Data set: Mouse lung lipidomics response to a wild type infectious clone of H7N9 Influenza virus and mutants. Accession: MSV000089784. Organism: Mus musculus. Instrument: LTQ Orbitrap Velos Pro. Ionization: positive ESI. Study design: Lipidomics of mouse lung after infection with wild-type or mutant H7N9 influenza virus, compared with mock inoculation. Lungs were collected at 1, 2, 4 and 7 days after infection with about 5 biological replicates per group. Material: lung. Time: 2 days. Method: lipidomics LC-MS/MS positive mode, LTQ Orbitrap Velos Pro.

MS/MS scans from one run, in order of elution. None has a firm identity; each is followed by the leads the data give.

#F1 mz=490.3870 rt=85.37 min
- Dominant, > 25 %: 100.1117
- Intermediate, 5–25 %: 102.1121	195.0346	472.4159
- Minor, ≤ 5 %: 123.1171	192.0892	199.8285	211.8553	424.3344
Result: Best ion formula, uncertain: C30H52NO4+. This scan alone may not settle the call. Estimated probability 0.82.

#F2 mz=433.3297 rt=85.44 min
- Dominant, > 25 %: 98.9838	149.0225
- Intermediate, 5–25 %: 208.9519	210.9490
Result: Best ion formula, uncertain: C27H45O4+. This ion alone may not settle the call. Some main peaks are unassigned, so the spectrum may be mixed.

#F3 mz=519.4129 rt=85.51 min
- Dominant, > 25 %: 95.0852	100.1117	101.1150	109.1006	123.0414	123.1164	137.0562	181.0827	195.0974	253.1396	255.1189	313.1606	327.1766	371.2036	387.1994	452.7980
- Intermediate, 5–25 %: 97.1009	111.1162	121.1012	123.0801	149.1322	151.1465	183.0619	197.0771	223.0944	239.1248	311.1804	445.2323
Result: Best ion formula, uncertain: C31H55N2O4+. This scan alone may not settle the call.

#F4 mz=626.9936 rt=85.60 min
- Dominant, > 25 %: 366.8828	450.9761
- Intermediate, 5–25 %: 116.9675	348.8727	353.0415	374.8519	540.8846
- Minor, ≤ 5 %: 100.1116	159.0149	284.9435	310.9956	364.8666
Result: Reads as inorganic or metal-containing ion. Estimated probability 0.80.

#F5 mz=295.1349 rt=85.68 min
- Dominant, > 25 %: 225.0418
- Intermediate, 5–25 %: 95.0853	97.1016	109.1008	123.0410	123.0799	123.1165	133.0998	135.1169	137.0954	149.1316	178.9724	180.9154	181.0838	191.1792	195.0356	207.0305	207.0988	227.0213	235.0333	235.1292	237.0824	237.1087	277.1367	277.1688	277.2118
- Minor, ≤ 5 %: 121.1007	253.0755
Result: Low-mass fragments fit 149.1316 C11H17+, 135.1169 C10H15+, 123.1165 C9H15+, 123.0799 C8H11O+, 109.1008 C8H13+, 97.1016 C7H13+, 95.0853 C7H11+.

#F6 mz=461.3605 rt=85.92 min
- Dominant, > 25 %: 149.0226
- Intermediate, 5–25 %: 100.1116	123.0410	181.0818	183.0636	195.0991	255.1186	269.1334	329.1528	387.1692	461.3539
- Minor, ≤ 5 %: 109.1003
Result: Ion C29H49O4+, likely [M+H]+ of C29H48O4; structure open. Class: Benzene and substituted derivatives. This scan alone may not settle the call. Estimated probability 0.86.
Candidates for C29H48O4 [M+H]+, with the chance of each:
  1-O-decyl 2-O-undecyl benzene-1,2-dicarboxylate, CCCCCCCCCCCOC(=O)c1ccccc1C(=O)OCCCCCCCCCC, p=0.13
  2-henicosoxycarbonylbenzoic acid, CCCCCCCCCCCCCCCCCCCCCOC(=O)c1ccccc1C(=O)O, p=0.08
  other, p=0.79

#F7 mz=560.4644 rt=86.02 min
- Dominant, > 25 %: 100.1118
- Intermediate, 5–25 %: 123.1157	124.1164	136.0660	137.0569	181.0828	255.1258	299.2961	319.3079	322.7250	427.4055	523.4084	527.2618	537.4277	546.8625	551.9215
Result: Best ion formula, uncertain: C35H62NO4+. This scan alone may not settle the call. Estimated probability 0.74.

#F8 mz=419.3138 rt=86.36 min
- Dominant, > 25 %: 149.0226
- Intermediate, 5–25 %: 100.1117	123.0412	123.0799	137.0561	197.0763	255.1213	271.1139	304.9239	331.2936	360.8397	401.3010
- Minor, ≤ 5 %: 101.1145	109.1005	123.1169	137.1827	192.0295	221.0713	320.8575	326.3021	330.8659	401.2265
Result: Ion C26H43O4+, likely [M+H]+ of C26H42O4; structure open. Class: Benzene and substituted derivatives. Estimated probability 0.85.
Candidates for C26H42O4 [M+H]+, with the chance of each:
  Diisononyl phthalate, CC(C)CCCCCCOC(=O)c1ccccc1C(=O)OCCCCCCC(C)C, p=0.30
  other, p=0.70

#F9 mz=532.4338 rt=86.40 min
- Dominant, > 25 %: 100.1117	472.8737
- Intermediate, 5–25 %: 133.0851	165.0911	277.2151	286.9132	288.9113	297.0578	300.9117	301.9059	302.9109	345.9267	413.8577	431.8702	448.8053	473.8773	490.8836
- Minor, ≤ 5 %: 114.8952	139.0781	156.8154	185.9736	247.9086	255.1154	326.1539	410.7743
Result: Best ion formula, uncertain: C33H58NO4+. This scan alone may not settle the call. Estimated probability 0.80.

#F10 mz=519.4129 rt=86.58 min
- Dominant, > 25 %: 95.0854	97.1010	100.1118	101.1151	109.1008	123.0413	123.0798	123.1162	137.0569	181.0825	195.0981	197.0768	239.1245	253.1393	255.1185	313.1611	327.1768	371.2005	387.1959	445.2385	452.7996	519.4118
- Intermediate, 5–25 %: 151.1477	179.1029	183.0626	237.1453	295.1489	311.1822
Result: Low-mass fragments fit 151.1477 C11H19+, 123.1162 C9H15+, 109.1008 C8H13+, 100.1118 C6H14N+, 97.1010 C7H13+, 95.0854 C7H11+.

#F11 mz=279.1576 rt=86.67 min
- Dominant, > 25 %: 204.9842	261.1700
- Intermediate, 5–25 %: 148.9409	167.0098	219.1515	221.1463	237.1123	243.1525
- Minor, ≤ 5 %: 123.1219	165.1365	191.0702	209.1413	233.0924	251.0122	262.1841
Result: Composition C16H23O4+; not identified further. This scan alone may not settle the call. Some main peaks are unassigned, so the spectrum may be mixed.

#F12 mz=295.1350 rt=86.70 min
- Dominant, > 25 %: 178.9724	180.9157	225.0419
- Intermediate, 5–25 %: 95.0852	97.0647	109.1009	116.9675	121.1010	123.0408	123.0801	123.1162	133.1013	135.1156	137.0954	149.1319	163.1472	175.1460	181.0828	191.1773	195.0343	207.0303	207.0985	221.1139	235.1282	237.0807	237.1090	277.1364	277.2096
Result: Low-mass fragments fit 163.1472 C12H19+, 149.1319 C11H17+, 133.1013 C10H13+, 123.1162 C9H15+, 123.0801 C8H11O+, 121.1010 C9H13+, 109.1009 C8H13+, 95.0852 C7H11+.

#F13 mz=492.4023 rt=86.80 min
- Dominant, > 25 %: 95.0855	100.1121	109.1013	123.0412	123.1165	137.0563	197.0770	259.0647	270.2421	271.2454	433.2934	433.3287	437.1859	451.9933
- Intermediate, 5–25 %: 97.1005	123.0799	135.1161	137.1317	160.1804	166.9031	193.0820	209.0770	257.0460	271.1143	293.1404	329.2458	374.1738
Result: Precursor loses C3H9N to 433.3287. Fragments: 270.2421 C16H32NO2+, 123.1165 C9H15+. Best ion formula, uncertain: C30H54NO4+.

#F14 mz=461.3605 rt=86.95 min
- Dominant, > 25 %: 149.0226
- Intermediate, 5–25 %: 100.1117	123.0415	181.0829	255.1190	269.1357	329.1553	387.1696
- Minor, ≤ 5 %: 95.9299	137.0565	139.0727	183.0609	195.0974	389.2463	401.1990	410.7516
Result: Ion C29H49O4+, likely [M+H]+ of C29H48O4; structure open. Class: Benzene and substituted derivatives. This scan alone may not settle the call. Estimated probability 0.86.
Candidates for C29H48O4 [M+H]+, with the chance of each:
  1-O-decyl 2-O-undecyl benzene-1,2-dicarboxylate, CCCCCCCCCCCOC(=O)c1ccccc1C(=O)OCCCCCCCCCC, p=0.13
  2-henicosoxycarbonylbenzoic acid, CCCCCCCCCCCCCCCCCCCCCOC(=O)c1ccccc1C(=O)O, p=0.08
  other, p=0.79

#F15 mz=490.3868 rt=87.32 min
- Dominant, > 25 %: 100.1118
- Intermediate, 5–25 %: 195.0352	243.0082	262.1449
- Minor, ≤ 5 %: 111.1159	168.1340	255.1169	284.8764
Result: Best ion formula, uncertain: C30H52NO4+. This scan alone may not settle the call. Estimated probability 0.76.

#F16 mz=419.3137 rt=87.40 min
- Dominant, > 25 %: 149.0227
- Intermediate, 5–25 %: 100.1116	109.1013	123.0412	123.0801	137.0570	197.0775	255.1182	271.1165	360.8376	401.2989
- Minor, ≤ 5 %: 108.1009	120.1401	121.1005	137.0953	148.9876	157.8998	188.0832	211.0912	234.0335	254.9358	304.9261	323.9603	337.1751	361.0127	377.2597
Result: Peaks explained: 149.0227 C8H5O3+, 123.0801 C8H11O+. [M+H]+ of C26H42O4; a weak lead is Diisononyl phthalate, CC(C)CCCCCCOC(=O)c1ccccc1C(=O)OCCCCCCC(C)C or something close to it. Estimated probability 0.54.
Candidates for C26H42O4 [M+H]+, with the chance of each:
  Diisononyl phthalate, CC(C)CCCCCCOC(=O)c1ccccc1C(=O)OCCCCCCC(C)C, p=0.49
  other, p=0.51

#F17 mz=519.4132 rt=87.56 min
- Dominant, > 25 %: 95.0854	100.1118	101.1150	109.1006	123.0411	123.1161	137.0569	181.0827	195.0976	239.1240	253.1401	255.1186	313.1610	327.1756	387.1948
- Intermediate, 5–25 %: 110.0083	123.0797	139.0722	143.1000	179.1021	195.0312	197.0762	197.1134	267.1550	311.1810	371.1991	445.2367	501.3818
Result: Low-mass fragments fit 123.1161 C9H15+, 109.1006 C8H13+, 100.1118 C6H14N+, 95.0854 C7H11+.

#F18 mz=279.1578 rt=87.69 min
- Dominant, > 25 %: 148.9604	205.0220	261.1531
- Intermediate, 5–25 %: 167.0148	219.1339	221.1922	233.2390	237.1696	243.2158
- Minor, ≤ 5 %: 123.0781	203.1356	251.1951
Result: Best ion formula, uncertain: C16H23O4+. Some main peaks are unassigned, so the spectrum may be mixed.

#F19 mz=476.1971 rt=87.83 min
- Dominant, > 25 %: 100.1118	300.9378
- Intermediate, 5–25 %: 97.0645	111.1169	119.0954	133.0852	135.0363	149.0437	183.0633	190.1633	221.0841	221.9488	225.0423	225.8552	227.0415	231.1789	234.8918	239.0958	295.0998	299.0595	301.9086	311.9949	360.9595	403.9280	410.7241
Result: Low-mass fragments fit 111.1169 C8H15+, 100.1118 C6H14N+, 97.0645 C6H9O+.
